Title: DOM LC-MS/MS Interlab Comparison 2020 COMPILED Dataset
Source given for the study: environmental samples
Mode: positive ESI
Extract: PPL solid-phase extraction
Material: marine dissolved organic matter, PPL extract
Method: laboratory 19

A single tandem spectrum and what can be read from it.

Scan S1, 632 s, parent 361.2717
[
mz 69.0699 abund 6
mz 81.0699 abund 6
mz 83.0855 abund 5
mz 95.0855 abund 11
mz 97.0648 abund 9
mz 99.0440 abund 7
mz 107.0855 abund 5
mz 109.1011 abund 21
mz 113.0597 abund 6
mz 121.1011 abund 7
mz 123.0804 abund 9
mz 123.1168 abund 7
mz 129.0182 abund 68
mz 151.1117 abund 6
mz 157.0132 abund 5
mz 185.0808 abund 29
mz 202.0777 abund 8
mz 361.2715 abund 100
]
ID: The ion is C21H38NaO3+. Another ion of the same compound would help confirm this.
